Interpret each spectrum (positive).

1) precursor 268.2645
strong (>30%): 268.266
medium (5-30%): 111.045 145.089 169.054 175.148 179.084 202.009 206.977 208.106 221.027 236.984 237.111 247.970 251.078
The ion is C17H34NO+. This ion alone may not settle the call. Observed at 3.3 min.

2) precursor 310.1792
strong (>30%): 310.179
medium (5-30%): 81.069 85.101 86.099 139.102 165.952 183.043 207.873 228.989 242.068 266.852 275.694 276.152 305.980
The ion is C18H25NNaO2+. This ion alone may not settle the call. Observed at 3.6 min.

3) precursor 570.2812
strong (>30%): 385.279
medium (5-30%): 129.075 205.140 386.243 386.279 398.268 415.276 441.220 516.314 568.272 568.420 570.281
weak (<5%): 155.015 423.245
Tentative composition C28H45NO9P+. A better scan would help confirm this. Estimated probability 0.78. Observed at 3.7 min.

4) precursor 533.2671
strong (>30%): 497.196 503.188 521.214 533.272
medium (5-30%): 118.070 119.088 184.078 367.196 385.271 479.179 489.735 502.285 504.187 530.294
Tentative composition C27H43NaO7P+. This ion alone may not settle the call. Some main peaks are unassigned, so the spectrum may be mixed. Observed at 3.8 min.

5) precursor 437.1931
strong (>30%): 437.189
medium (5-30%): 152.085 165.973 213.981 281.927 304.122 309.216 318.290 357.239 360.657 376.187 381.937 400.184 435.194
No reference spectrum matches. No confident formula. Precursor loses SO3 to 357.239. Observed at 3.8 min.

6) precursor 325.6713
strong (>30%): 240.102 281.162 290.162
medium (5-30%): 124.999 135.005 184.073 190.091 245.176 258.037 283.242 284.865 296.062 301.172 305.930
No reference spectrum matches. No confident formula. Observed at 4.3 min.

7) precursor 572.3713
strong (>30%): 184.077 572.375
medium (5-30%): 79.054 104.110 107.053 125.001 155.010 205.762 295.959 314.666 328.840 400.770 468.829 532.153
Tentatively the lipid LPC 22:4 (C30H54NO7P, [M+H]+). Estimated probability 0.58. Observed at 4.5 min.

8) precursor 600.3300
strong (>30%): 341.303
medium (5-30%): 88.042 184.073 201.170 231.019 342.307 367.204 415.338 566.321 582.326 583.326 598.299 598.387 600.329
Tentative composition C30H51NO9P+. Estimated probability 0.57. Observed at 4.8 min.

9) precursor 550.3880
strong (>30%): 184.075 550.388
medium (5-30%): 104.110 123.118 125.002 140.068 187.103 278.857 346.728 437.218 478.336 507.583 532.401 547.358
Ion C28H57NO7P+, likely [M+H]+ of C28H56NO7P; structure open. Likely class: Glycerophospholipids. Estimated probability 0.80. Observed at 5.3 min.

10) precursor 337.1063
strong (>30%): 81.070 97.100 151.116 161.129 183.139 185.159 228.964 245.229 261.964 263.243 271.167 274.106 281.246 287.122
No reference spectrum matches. No confident formula. Fragments with one fitting formula: 97.100 C7H13+. Observed at 5.3 min.

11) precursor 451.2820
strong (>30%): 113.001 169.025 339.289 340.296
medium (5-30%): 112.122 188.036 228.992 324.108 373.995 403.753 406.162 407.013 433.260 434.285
Tentative composition C22H44O7P+. Estimated probability 0.58. Observed at 5.5 min.
Candidates for C22H43O7P [M+H]+, with the chance of each: CCCCCCCCC=CCCCCCCCC(=O)OC(CO)COP(=O)(O)OC: 38%; CCCCCCCCC=CCCCCCCCC(=O)OCC(O)COP(=O)(O)OC: 11%; none of these: 51%

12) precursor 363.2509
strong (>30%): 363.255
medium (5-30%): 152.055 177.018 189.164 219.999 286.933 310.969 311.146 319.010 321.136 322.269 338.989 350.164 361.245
Tentative composition C20H36NaO4+. This ion alone may not settle the call. Observed at 5.6 min.

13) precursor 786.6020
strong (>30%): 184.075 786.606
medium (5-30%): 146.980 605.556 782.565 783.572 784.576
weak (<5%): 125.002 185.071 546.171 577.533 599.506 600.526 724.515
Tentative composition C44H85NO8P+. A better scan would help confirm this. Estimated probability 0.70. Observed at 5.8 min.

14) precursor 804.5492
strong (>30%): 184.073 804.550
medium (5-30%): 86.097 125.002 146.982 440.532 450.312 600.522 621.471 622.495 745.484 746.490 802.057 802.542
Likely the lipid PC 38:7 (C46H78NO8P, [M+H]+). Estimated probability 0.75. Observed at 6.8 min.

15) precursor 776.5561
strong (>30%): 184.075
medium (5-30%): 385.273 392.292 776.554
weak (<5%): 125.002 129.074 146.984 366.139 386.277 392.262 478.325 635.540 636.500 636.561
Tentative composition C45H79NO7P+. Observed at 6.8 min.

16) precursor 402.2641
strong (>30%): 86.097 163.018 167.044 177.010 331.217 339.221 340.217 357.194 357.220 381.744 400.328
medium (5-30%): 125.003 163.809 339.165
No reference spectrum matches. No confident formula. Fragments with one fitting formula: 86.097 C5H12N+. Possible markers: 86.097 (leucine or isoleucine immonium). Observed at 6.9 min.

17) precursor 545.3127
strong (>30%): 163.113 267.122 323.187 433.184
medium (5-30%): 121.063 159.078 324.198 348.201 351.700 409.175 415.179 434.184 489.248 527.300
Tentative composition C31H45O8+. Estimated probability 0.79. Observed at 7.0 min.
Candidates for C31H44O8 [M+H]+, with the chance of each: CC(C)(C)c1cc(CCC(=O)OCC(CO)(CO)COC(=O)CCc2ccc(O)c(C(C)(C)C)c2)ccc1O: 21%; CC1=CCC2CC(CC3(CCC(C)C(C)O3)O2)OC(=O)C2C=C(C)C(O)C3OC(O)C(=CC=CC(C)C1)C23O: 5%; CC1=CCC2CC(CC3(CCC(C)C(C)O3)O2)OC(=O)C2C=C(C)C(O)C3OCC(=CC=CC(C)C1O)C23O: 4%; none of these: 70%

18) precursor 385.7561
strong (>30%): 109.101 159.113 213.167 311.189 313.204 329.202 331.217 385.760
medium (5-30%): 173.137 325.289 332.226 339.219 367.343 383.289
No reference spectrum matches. No confident formula. Observed at 7.8 min.

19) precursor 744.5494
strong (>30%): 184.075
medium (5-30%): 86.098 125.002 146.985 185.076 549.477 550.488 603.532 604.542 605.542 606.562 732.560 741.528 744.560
Tentative composition C41H79NO8P+. Estimated probability 0.75. Observed at 8.0 min.

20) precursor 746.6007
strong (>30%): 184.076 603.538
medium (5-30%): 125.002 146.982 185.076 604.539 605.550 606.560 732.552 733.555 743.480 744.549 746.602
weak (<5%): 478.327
Tentatively the lipid PC O-34:1 (C42H84NO7P, [M+H]+). Estimated probability 0.58. Observed at 8.0 min.

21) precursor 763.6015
strong (>30%): 184.075 760.584
medium (5-30%): 185.078 759.574 761.589
weak (<5%): 125.000 763.596
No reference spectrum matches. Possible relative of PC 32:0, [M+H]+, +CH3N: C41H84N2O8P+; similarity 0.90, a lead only. No confident formula. Observed at 8.8 min.

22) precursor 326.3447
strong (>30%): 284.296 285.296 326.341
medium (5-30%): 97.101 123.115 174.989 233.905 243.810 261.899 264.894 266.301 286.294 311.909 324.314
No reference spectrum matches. No confident formula. Precursor loses C3H6 to 284.296. Fragments with one fitting formula: 97.101 C7H13+. Observed at 9.2 min.

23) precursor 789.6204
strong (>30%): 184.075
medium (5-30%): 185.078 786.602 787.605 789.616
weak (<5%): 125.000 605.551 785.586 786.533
Likely the lipid PC 36:1 (C44H86NO8P, [M+H]+). The selected precursor is its M+1 isotope peak. Estimated probability 0.75. Observed at 9.3 min.

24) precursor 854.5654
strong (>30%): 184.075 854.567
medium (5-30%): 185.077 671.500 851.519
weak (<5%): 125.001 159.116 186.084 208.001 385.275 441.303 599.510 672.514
Likely the lipid PC 42:10 (C50H80NO8P, [M+H]+). A better scan would help confirm this. Estimated probability 0.85. Observed at 10.2 min.

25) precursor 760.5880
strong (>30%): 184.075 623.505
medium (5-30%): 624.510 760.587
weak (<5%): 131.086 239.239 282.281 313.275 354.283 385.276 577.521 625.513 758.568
Likely the lipid PC 34:1 (C42H82NO8P, [M+H]+). Estimated probability 0.79. Observed at 10.7 min.

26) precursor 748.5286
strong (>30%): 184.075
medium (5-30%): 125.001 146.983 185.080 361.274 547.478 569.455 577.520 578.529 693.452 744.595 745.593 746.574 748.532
Ion C43H75NO7P+, likely [M+H]+ of C43H74NO7P; structure open. Likely class: Glycerophospholipids. Estimated probability 0.72. Observed at 10.7 min.

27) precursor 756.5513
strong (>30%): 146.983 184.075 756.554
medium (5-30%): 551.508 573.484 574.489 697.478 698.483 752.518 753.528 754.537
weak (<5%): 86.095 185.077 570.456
Tentative composition C42H79NO8P+. A better scan would help confirm this. Estimated probability 0.54. Observed at 10.9 min.

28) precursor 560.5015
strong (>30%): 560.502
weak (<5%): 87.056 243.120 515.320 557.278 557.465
Tentative composition C36H66NO3+. A better scan would help confirm this. Observed at 12.1 min.

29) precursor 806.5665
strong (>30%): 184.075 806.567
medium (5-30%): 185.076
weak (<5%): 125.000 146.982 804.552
Ion C46H81NO8P+, likely [M+H]+ of C46H80NO8P; structure open. Likely class: Glycerophospholipids. A better scan would help confirm this. Estimated probability 0.86. Observed at 13.3 min.

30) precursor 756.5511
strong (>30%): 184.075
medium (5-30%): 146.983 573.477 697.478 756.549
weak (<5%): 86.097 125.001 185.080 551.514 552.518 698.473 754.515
Ion C42H79NO8P+, likely [M+H]+ of C42H78NO8P; structure open. A better scan would help confirm this. Estimated probability 0.84. Observed at 13.8 min.

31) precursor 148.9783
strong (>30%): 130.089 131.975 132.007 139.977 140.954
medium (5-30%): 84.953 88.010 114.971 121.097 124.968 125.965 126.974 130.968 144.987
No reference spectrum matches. No confident formula. Precursor loses H2O to 130.968. Observed at 14.9 min.

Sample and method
Organism or sample type: Mus musculus
Acquired on: Bruker impact HD (Q-TOF)
Run details: material: fetal brain; time: embryonic day 17.5
Project: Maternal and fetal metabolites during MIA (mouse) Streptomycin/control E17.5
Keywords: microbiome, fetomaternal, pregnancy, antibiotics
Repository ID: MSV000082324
